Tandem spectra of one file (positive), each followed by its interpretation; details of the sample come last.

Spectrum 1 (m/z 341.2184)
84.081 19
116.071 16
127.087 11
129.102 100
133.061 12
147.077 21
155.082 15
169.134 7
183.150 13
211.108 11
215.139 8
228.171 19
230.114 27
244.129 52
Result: Ion formula probably C16H29N4O4+. Estimated probability 0.58. RT = 0.6 min

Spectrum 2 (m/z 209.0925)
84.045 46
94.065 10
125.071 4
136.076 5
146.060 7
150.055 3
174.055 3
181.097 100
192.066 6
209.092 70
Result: Mass differences fit CO to 181.097. Likely Kynurenine, Nc1ccccc1C(=O)CC(N)C(=O)O (C10H12N2O3, [M+H]+). Estimated probability 0.85. RT = 0.6 min.
Candidates for C10H12N2O3 [M+H]+, with the chance of each: Kynurenine, Nc1ccccc1C(=O)CC(N)C(=O)O: 0.85; not listed: 0.15

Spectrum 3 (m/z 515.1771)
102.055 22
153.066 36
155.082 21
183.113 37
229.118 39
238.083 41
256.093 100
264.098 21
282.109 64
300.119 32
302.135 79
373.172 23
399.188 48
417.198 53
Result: Mass differences fit H3PO4 to 417.198. Composition C17H32N4O12P+; not identified further. This scan alone may not settle the call. Estimated probability 0.93. RT = 0.6 min

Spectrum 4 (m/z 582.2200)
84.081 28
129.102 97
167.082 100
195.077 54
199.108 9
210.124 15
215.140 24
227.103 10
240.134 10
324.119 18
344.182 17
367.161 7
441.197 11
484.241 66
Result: Mass differences fit H3PO4 to 484.241. Ion C21H37N5O12P+, likely [M+H]+ of C21H36N5O12P; structure open. Estimated probability 0.89. RT = 1.0 min

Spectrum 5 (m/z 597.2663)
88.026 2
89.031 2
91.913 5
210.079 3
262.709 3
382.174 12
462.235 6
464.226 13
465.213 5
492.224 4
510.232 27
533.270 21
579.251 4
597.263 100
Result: Ion C27H38N6NaO8+, likely [M+Na]+ of C27H38N6O8; structure open. This scan alone may not settle the call. Estimated probability 0.72. RT = 1.5 min.
Candidates for C27H38N6O8 [M+Na]+, with the chance of each: NC(=O)CCC(NC(=O)C1CCCN1C(=O)C1CCCN1C(=O)C(N)Cc1ccccc1)C(=O)NC(CO)C(=O)O: 0.31; not listed: 0.69

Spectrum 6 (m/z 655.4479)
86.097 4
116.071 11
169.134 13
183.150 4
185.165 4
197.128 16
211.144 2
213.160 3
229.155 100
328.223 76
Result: Low-mass fragments fit 116.071 C5H10NO2+. Ranked ion formulas (unconfirmed): C35H64N2O7P+ 0.10. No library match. RT = 1.9 min

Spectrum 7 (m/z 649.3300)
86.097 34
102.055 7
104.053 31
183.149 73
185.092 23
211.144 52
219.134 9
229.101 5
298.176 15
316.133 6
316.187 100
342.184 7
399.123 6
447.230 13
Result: Low-mass fragments fit 102.055 C4H8NO2+, 86.097 C5H12N+. Possible markers: 86.097 (leucine or isoleucine immonium). No confident formula. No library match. RT = 2.1 min

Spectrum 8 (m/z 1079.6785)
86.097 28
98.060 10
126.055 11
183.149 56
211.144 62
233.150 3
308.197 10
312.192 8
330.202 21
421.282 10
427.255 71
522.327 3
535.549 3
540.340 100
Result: Ion formula probably C52H91N10O14+. This ion alone may not settle the call. Estimated probability 0.71. RT = 2.2 min

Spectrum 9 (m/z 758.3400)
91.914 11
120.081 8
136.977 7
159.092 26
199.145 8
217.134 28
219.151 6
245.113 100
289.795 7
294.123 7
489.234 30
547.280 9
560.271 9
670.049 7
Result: Low-mass fragments fit 159.092 C10H11N2+, 120.081 C8H10N+. Possible markers: 159.092 (tryptophan immonium). No confident formula. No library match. RT = 2.5 min

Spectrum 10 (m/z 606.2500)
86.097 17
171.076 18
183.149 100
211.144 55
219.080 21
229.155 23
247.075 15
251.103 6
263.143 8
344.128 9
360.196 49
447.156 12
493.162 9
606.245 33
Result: Low-mass fragments fit 171.076 C7H11N2O3+, 86.097 C5H12N+. Possible markers: 86.097 (leucine or isoleucine immonium). No confident formula. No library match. RT = 2.5 min

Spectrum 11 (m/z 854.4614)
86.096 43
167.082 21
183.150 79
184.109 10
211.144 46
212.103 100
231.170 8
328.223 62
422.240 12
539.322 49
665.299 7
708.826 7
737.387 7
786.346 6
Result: Ion C38H64N9O13+, likely [M+H]+ of C38H63N9O13; structure open. Estimated probability 0.89. RT = 2.6 min

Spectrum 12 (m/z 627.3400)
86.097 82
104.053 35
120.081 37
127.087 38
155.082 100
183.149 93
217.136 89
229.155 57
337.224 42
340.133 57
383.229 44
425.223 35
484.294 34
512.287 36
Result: Low-mass fragments fit 120.081 C8H10N+, 86.097 C5H12N+. Possible markers: 120.081 (phenylalanine immonium), 86.097 (leucine or isoleucine immonium). No confident formula. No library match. RT = 2.8 min

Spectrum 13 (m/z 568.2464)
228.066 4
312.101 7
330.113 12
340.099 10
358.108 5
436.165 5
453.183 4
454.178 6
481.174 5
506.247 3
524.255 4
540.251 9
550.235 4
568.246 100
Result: Mass differences fit H2O to 550.235, CO to 540.251, CO2 to 524.255. Ranked ion formulas (unconfirmed): C33H34N3O6+ 0.13. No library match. RT = 2.8 min

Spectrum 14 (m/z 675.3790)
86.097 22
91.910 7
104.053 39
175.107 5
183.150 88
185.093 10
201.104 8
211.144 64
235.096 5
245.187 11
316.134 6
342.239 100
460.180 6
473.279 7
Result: Ion formula probably C30H55N6O9S+. Estimated probability 0.65. RT = 2.9 min

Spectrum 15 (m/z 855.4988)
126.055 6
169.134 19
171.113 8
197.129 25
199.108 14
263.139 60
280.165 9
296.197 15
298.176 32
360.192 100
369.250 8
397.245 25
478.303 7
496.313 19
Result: Tentatively CC(C)C(NC(=O)C(NC(=O)C1CCCN1C(=O)C(N)C(C)O)C(C)C)C(=O)NC(C(=O)N1CCCC1C(=O)N1CCCC1C(=O)NC(Cc1ccccc1)C(=O)O)C(C)C or a related isomer (C43H66N8O10, [M+H]+). Estimated probability 0.64. RT = 3.0 min.
Candidates for C43H66N8O10 [M+H]+, with the chance of each: CC(C)C(NC(=O)C(NC(=O)C1CCCN1C(=O)C(N)C(C)O)C(C)C)C(=O)NC(C(=O)N1CCCC1C(=O)N1CCCC1C(=O)NC(Cc1ccccc1)C(=O)O)C(C)C: 0.64; not listed: 0.36

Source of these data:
Organisms in the study include: Pseudomonas, Bacillus
Acquired on: Q Exactive
This injection: time: 48 hours
Project: Pseud Bac timecourse
Repository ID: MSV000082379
